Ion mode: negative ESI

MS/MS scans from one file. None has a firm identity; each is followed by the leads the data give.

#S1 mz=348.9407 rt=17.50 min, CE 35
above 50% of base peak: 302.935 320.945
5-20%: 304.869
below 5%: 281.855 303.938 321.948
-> Likely inorganic or metal-containing ion.

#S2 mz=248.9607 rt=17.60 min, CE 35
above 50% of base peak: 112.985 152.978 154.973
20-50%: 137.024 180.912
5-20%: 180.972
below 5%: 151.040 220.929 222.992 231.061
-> Likely inorganic or metal-containing ion.

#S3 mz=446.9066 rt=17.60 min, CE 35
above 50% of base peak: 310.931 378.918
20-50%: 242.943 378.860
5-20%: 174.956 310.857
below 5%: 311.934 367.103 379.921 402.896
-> Likely inorganic or metal-containing ion.

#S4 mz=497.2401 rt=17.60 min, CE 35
above 50% of base peak: 193.036 [C6H9O7-] 321.207 [C19H29O4-] 479.228 [C25H35O9- loss of H2O]
20-50%: 360.974 428.880 429.912
5-20%: 360.857 428.787 429.783 480.232
-> Tentative composition C25H37O10-.

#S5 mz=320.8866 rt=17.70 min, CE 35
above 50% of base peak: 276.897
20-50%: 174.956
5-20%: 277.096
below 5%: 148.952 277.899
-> Likely inorganic or metal-containing ion.

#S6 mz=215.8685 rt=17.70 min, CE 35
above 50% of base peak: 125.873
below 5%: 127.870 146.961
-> Likely inorganic or metal-containing ion.

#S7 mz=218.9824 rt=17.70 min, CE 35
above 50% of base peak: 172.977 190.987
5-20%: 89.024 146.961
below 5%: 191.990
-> Likely inorganic or metal-containing ion.

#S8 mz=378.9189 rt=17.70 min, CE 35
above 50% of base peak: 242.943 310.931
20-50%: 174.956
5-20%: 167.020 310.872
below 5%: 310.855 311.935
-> Likely inorganic or metal-containing ion.

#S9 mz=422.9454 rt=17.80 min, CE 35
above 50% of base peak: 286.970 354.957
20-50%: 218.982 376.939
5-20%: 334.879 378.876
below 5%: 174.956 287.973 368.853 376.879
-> Likely inorganic or metal-containing ion.

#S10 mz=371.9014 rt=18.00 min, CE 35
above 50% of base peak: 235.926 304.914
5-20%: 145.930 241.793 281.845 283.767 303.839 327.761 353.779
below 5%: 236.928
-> Likely inorganic or metal-containing ion.

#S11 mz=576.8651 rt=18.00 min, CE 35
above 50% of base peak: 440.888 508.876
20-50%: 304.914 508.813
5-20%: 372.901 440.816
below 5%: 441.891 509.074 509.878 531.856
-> Likely inorganic or metal-containing ion.

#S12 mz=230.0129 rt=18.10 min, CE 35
above 50% of base peak: 150.056 [C8H8NO2- (piece *Oc1ccc(NC(C)=O)cc1)]
20-50%: 79.957
5-20%: 151.059 184.950
below 5%: 166.051 185.884 185.962 212.002
-> Likely Paracetamol sulfate, CC(=O)Nc1ccc(OS(=O)(=O)O)cc1 (C8H9NO5S, [M-H]-).
Possible structures for C8H9NO5S [M-H]- (probability): 0.84 Paracetamol sulfate, CC(=O)Nc1ccc(OS(=O)(=O)O)cc1 | 0.16 other

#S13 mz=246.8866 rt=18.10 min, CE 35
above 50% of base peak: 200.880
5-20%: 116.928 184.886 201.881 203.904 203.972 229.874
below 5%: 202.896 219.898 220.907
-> Likely inorganic or metal-containing ion.

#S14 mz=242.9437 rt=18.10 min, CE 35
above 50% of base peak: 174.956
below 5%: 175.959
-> Likely inorganic or metal-containing ion.

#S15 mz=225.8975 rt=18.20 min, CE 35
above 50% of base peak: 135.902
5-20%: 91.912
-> Likely inorganic or metal-containing ion.

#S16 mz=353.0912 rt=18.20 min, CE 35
above 50% of base peak: 317.114 [C16H17N2O5- loss of HCl]
20-50%: 273.124 [C15H17N2O3- loss of CHClO2]
5-20%: 255.114 [C15H15N2O2- loss of CH3ClO3] 284.950 318.117
below 5%: 262.858 274.127 284.931 310.040
-> Likely formula C16H18N2O5 ([M+Cl]-, ion C16H18ClN2O5-).

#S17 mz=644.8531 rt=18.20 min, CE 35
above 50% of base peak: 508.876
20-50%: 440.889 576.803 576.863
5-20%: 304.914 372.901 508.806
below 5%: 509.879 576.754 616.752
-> Likely inorganic or metal-containing ion.

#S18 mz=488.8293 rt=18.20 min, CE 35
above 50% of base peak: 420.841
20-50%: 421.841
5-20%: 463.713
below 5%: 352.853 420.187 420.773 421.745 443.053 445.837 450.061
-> Likely inorganic or metal-containing ion.

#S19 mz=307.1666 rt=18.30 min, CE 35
above 50% of base peak: 182.082 [C9H12NO3-] 263.176 [C15H23N2O2- loss of CO2]
5-20%: 138.092 [C8H12NO-] 164.071 [C9H10NO2-] 183.085 238.931 264.180
below 5%: 235.145 246.149 288.991
-> Likely formula C16H24N2O4 ([M-H]-, ion C16H23N2O4-).

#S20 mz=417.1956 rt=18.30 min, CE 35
above 50% of base peak: 399.184 [C20H31O6S- loss of H2O]
5-20%: 205.054 [C8H13O4S-] 225.059 [C11H13O3S-] 348.940 363.163 [C20H27O4S- loss of 3 H2O] 370.922 381.173 400.187
below 5%: 147.081 [C10H11O-] 243.069 [C11H15O4S-]
-> Likely formula C20H34O7S ([M-H]-, ion C20H33O7S-).

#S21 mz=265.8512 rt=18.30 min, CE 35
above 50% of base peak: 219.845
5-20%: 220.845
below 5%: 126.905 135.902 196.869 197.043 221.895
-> Likely inorganic or metal-containing ion.

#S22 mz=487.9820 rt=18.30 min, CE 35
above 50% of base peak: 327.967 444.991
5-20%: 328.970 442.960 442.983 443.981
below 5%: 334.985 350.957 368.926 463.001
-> Likely inorganic or metal-containing ion.

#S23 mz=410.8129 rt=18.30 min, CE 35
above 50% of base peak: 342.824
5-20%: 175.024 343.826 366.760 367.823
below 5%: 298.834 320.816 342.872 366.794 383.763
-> Likely inorganic or metal-containing ion.

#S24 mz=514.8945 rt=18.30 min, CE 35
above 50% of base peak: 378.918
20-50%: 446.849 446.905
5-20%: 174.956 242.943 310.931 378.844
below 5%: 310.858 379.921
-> Likely inorganic or metal-containing ion.

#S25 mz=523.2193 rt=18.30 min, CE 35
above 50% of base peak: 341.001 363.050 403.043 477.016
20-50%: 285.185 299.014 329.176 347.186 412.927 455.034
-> Tentative composition C26H35O11-. Much of the strong signal is not assigned to this ion.

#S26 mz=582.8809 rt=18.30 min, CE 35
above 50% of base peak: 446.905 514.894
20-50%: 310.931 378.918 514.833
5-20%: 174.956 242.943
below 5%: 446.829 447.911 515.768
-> Likely inorganic or metal-containing ion.

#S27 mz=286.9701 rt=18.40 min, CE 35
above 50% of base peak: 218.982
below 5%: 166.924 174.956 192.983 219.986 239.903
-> Likely inorganic or metal-containing ion.

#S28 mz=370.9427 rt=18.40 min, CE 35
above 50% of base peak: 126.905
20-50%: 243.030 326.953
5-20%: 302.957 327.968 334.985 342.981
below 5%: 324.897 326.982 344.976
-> Likely inorganic or metal-containing ion.

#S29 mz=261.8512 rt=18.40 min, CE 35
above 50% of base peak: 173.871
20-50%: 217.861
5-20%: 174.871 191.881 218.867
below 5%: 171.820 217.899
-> Likely inorganic or metal-containing ion.

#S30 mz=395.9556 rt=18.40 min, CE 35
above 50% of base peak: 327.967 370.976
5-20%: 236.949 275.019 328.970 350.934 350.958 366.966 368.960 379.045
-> Likely inorganic or metal-containing ion.
